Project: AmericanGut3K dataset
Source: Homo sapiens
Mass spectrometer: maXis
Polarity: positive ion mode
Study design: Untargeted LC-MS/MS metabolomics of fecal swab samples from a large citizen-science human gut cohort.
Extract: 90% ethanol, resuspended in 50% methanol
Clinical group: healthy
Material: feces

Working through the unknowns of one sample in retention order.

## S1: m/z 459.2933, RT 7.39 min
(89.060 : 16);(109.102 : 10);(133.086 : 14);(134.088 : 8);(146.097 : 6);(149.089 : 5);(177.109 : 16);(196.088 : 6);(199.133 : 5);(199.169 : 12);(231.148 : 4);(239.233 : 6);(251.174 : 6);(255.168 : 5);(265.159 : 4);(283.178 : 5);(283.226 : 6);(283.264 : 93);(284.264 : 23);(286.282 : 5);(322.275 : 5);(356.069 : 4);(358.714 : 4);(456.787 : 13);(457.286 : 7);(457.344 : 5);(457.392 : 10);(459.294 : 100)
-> Ion formula probably C24H43O8+. This scan alone may not settle the call. (p = 0.79).
Peak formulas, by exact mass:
m/z 89.060 C4H9O2+
m/z 133.086 C6H13O3+
m/z 199.133 C11H19O3+
m/z 199.169 C12H23O2+
m/z 283.226 C17H31O3+
m/z 283.264 C18H35O2+
m/z 459.294 precursor

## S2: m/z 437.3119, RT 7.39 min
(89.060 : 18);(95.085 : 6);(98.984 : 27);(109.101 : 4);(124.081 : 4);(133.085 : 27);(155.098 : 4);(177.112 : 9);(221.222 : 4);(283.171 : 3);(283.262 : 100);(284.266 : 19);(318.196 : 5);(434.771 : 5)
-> Low-mass fragments fit 95.085 C7H11+, 89.060 C4H9O2+. Formula: undetermined. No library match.

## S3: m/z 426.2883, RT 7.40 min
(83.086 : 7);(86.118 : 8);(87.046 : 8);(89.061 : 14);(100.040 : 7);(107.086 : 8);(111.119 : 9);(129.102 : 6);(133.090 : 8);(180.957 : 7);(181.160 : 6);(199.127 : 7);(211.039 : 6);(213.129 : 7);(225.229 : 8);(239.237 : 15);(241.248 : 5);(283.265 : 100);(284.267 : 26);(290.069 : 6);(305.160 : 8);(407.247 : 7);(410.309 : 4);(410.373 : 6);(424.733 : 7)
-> Low-mass fragments fit 129.102 C6H13N2O+, 107.086 C8H11+, 100.040 C4H6NO2+, 83.086 C6H11+. Formula: undetermined. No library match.

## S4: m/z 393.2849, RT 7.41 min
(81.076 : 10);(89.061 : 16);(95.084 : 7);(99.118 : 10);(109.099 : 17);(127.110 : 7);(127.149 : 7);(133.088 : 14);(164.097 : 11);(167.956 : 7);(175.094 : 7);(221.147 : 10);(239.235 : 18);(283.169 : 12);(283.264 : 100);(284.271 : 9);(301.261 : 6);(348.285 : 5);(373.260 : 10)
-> Low-mass fragments fit 127.149 C9H19+. Ranked ion formulas (unconfirmed): C20H41O7+ (score 0.28, explains 42%). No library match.

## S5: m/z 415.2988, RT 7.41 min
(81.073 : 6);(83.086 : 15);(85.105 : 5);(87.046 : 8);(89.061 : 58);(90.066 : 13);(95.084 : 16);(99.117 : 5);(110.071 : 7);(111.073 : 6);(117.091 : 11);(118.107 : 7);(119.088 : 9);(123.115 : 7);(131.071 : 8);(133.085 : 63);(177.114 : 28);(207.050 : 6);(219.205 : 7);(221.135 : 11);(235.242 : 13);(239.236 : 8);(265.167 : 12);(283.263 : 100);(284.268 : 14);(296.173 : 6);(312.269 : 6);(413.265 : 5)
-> Low-mass fragments fit 110.071 C5H8N3+, 99.117 C7H15+, 83.086 C6H11+. Formula: undetermined. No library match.

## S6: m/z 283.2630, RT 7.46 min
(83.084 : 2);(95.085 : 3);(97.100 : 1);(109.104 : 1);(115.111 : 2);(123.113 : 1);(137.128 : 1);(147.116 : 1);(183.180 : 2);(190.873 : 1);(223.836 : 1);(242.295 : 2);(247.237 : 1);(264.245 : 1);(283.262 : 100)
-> Ion formula C18H35O2+; adduct and structure open.

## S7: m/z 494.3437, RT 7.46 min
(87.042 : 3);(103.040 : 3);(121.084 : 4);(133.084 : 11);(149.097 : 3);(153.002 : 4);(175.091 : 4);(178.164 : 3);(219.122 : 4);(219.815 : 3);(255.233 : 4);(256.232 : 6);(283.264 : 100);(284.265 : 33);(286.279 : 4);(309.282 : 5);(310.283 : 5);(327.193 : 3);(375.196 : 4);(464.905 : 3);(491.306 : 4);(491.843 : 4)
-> Ion formula probably C28H48NO6+. This scan alone may not settle the call. (p = 0.78).
Peak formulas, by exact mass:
m/z 283.264 C18H35O2+

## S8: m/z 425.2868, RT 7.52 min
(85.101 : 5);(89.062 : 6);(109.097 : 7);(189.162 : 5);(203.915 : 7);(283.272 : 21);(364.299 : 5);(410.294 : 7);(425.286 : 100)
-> Ion formula probably C22H42NaO6+.

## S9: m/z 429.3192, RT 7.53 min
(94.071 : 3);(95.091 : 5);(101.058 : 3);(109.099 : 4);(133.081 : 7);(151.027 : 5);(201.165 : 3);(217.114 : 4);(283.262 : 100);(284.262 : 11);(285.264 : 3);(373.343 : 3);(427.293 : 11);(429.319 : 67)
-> Ion formula probably C24H45O6+. This scan alone may not settle the call. (p = 0.81).
Peak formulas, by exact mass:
m/z 283.262 C18H35O2+
m/z 429.319 precursor

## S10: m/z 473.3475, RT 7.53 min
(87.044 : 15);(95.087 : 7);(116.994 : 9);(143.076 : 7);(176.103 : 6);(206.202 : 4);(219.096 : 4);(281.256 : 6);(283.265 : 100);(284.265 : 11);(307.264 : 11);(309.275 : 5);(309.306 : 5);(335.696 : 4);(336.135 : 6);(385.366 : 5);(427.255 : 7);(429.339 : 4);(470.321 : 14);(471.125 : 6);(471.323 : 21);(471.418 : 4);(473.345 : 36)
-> Ion formula probably C26H49O7+. This scan alone may not settle the call.

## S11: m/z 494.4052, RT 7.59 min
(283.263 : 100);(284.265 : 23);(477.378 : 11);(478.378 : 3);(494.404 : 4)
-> Ion formula C26H56NO7+; adduct and structure open. Much of the strong signal is not assigned to this ion.

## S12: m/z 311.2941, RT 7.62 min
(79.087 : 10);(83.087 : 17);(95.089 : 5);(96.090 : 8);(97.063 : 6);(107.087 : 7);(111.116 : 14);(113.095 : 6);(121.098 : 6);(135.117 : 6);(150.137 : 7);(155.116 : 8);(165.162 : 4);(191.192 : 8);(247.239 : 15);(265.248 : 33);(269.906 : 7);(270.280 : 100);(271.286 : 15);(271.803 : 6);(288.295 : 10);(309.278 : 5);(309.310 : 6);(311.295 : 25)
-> Ion formula probably C20H39O2+. Much of the strong signal is not assigned to this ion.

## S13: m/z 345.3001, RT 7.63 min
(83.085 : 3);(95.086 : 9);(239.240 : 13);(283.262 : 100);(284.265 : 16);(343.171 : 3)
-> [M+H]+ of C20H40O4; a weak lead is 2-(2-hydroxyethoxy)ethyl hexadecanoate, CCCCCCCCCCCCCCCC(=O)OCCOCCO or something close to it. Class: Fatty Acyls. This scan alone may not settle the call. (p = 0.62).
Peak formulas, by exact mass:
m/z 95.086 C7H11+
m/z 283.262 C18H35O2+
Possible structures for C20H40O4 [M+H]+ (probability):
2-(2-hydroxyethoxy)ethyl hexadecanoate, CCCCCCCCCCCCCCCC(=O)OCCOCCO, p=0.62
none of these, p=0.38

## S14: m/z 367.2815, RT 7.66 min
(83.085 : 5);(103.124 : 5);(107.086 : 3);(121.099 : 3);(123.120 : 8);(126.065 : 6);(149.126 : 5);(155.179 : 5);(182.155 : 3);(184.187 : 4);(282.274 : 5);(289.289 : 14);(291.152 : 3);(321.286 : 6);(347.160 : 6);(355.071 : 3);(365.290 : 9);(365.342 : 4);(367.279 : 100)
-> Low-mass fragments fit 155.179 C11H23+, 103.124 C5H15N2+, 83.085 C6H11+. Formula: undetermined. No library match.

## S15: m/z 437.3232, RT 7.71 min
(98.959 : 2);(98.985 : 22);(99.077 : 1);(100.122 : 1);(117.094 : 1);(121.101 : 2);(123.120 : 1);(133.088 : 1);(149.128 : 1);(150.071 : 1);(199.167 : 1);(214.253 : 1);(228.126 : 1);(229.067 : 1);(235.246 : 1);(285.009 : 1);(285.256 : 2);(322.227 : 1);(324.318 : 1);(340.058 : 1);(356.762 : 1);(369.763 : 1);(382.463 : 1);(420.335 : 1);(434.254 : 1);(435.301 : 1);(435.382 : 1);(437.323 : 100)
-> Ion formula probably C24H46NaO5+. Another ion of the same compound would help confirm this. (p = 0.68).
Peak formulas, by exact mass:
m/z 121.101 C9H13+
m/z 437.323 precursor

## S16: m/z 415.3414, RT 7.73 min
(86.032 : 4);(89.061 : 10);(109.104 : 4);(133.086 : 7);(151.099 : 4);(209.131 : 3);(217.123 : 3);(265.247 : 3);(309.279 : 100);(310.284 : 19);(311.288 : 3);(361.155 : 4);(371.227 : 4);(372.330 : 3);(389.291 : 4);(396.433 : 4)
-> [M+H]+ of C24H46O5; a weak lead is 2-[2-(2-hydroxyethoxy)ethoxy]ethyl (Z)-octadec-9-enoate, CCCCCCCCC=CCCCCCCCC(=O)OCCOCCOCCO or something close to it. This scan alone may not settle the call. (p = 0.55).
Peak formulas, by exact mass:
m/z 309.279 C20H37O2+
Possible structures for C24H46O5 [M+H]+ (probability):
2-[2-(2-hydroxyethoxy)ethoxy]ethyl (Z)-octadec-9-enoate, CCCCCCCCC=CCCCCCCCC(=O)OCCOCCOCCO, p=0.55
none of these, p=0.45

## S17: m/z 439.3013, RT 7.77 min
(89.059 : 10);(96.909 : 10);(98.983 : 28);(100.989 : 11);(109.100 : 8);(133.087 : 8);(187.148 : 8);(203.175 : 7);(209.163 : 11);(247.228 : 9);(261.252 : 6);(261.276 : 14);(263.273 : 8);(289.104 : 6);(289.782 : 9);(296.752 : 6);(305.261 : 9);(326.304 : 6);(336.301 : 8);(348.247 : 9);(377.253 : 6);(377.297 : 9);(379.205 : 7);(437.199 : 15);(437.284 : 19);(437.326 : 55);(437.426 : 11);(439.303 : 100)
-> Low-mass fragments fit 109.100 C8H13+, 89.059 C4H9O2+. Formula: undetermined. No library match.

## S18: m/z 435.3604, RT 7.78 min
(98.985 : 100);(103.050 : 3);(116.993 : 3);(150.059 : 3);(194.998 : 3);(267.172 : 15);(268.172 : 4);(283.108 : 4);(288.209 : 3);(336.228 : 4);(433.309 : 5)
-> [M+H]+ of C24H51O4P; probably Tris(2-ethylhexyl)phosphate, CCCCC(CC)COP(=O)(OCC(CC)CCCC)OCC(CC)CCCC or a near isomer. Class: Organic phosphoric acids and derivatives. This scan alone may not settle the call. (p = 0.75).
Peak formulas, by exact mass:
m/z 98.985 H4O4P+
m/z 267.172 C12H28O4P+
Possible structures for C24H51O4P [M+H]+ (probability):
Tris(2-ethylhexyl)phosphate, CCCCC(CC)COP(=O)(OCC(CC)CCCC)OCC(CC)CCCC, p=0.17
none of these, p=0.83

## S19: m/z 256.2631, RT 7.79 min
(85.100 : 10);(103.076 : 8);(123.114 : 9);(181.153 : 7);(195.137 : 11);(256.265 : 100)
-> Ion formula C16H34NO+; adduct and structure open.
